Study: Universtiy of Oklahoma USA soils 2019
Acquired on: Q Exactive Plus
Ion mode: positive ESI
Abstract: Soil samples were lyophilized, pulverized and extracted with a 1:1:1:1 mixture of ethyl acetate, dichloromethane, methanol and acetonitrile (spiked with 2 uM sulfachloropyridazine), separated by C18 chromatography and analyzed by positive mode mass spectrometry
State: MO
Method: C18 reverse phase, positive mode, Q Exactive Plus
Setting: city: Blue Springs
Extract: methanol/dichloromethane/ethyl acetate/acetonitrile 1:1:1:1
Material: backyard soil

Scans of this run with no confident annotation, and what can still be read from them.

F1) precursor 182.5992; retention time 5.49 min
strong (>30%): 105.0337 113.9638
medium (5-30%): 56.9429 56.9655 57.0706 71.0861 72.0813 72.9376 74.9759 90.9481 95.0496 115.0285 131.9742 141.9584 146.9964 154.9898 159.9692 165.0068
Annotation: No formula scored well. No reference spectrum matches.

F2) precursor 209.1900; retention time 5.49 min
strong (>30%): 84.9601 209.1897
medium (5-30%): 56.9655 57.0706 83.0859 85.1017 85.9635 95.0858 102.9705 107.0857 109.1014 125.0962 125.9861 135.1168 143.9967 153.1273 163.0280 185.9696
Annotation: Ion formula C14H25O+; adduct and structure open. Much of the strong signal is not assigned to this ion.

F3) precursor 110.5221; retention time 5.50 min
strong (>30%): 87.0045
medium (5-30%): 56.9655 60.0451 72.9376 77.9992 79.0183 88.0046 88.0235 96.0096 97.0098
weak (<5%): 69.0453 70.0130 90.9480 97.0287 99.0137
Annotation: No formula scored well. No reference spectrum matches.

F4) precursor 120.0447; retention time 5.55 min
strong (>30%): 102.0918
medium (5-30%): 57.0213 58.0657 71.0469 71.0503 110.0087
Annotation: Low-mass fragments fit 58.0657 C3H8N+. No formula scored well. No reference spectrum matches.

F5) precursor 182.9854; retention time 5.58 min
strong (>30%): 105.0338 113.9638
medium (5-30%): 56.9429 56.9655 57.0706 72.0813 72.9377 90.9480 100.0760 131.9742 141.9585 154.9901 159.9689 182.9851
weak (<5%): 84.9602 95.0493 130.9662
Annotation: Likely inorganic or metal-containing ion.

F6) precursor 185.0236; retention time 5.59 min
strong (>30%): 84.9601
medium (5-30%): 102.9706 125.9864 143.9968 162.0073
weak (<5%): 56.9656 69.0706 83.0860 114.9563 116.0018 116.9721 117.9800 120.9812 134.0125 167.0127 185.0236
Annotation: Probably not a sample metabolite as such: calcium adduct ion, CaC5H9N2O3+.

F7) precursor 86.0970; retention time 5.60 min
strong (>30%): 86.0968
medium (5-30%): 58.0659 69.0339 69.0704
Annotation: Ion C5H12N+, likely [M+H]+ of C5H11N; structure open.
Chance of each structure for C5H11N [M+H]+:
  Piperidine, C1CCNCC1, p=0.41
  3-methylbutan-1-imine, CC(C)CC=N, p=0.10
  2-methylbutan-1-imine, CCC(C)C=N, p=0.04
  not listed, p=0.45
Assigned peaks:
  86.0968: C5H12N+ (precursor)
  69.0704: C5H9+ loss of NH3
  58.0659: C3H8N+ loss of C2H4

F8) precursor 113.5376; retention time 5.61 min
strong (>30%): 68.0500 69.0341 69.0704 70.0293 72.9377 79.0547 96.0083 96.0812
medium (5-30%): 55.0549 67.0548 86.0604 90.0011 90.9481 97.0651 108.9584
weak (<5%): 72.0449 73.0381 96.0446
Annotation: No formula scored well. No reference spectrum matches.

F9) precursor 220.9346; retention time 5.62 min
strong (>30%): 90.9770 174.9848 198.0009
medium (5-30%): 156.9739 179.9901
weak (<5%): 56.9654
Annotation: Likely inorganic or metal-containing ion.

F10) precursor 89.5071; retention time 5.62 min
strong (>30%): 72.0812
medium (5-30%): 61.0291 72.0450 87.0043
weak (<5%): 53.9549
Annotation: No formula scored well. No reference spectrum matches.

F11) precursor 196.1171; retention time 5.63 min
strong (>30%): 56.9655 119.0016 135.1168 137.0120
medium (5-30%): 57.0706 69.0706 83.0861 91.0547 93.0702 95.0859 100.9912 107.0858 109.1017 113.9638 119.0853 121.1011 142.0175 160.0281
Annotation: Low-mass fragments fit 135.1168 C10H15+, 121.1011 C9H13+, 119.0853 C9H11+, 109.1017 C8H13+, 107.0858 C8H11+, 95.0859 C7H11+, 93.0702 C7H9+, 91.0547 C7H7+, 83.0861 C6H11+, 69.0706 C5H9+, 57.0706 C4H9+. No formula scored well. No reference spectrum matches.

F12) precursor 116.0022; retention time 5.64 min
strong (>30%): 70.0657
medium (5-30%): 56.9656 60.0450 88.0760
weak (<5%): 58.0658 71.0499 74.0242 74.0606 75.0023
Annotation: No formula scored well. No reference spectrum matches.

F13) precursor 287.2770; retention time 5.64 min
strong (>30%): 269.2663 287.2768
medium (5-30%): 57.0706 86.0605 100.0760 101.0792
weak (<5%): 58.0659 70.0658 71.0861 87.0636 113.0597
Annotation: Tentative composition C17H36NO2+. What was isolated is the M+1 isotope of that ion.

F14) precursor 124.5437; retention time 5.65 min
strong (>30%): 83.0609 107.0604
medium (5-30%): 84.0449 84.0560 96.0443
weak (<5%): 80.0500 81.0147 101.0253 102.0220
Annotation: No formula scored well. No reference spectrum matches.

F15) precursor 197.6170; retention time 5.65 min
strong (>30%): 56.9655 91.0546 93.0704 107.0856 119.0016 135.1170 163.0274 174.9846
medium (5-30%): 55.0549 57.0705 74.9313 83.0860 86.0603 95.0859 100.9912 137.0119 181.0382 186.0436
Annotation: No formula scored well. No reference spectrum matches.

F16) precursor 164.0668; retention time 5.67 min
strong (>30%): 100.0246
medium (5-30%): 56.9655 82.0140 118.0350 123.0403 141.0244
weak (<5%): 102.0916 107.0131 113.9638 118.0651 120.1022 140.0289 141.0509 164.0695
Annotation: Probably not a sample metabolite as such: magnesium adduct ion, MgC6H10N3O+.

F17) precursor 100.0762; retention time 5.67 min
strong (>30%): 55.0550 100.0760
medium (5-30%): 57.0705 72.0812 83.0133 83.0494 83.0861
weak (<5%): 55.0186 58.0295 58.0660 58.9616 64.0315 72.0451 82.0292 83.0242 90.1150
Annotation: Ion C5H10NO+, likely [M+H]+ of C5H9NO; structure open.
Assigned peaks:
  100.0760: C5H10NO+ (precursor)
  83.0494: C5H7O+ loss of NH3
  72.0812: C4H10N+ loss of CO
  72.0451: C3H6NO+ loss of C2H4
  58.0660: C3H8N+ loss of C2H2O
  58.0295: C2H4NO+ loss of C3H6
  57.0705: C4H9+ loss of HNCO
  55.0550: C4H7+ loss of CH3NO
  55.0186: C3H3O+ loss of C2H7N

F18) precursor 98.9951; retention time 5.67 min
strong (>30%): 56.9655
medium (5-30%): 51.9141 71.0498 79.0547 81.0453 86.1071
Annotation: Likely inorganic or metal-containing ion. This scan alone may not settle the call.

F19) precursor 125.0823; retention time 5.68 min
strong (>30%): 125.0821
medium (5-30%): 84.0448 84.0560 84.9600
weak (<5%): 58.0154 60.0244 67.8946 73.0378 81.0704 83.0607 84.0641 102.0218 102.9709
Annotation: Low-mass fragments fit 84.0448 C4H6NO+, 83.0607 C4H7N2+, 81.0704 C6H9+. Often a marker: 84.0448 (glutamate or glutamine fragment); isomers are possible. No formula scored well. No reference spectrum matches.

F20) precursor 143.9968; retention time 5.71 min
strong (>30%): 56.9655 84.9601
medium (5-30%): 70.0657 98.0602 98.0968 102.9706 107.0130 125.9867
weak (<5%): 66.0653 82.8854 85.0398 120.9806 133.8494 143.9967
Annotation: Probably not a sample metabolite as such: calcium adduct ion, CaC4H5N2Na+. This scan alone may not settle the call.

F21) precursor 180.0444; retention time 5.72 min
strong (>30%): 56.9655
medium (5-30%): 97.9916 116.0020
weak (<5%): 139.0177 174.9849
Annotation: Probably not a sample metabolite as such: calcium adduct ion, CaC6H10N3O+.

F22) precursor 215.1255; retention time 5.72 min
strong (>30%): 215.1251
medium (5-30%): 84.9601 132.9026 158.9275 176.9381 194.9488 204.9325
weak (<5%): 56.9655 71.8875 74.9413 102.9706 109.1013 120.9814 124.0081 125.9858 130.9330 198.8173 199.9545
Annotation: Likely inorganic or metal-containing ion.

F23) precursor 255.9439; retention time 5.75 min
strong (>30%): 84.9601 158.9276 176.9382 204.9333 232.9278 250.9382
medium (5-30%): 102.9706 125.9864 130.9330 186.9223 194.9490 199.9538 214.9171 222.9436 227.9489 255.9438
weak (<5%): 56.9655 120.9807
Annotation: Likely inorganic or metal-containing ion.

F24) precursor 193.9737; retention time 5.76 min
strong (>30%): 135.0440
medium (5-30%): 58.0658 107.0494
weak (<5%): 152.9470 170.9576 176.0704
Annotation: No formula scored well. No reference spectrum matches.

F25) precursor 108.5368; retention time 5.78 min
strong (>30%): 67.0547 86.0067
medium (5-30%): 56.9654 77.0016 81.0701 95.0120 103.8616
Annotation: No formula scored well. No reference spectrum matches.
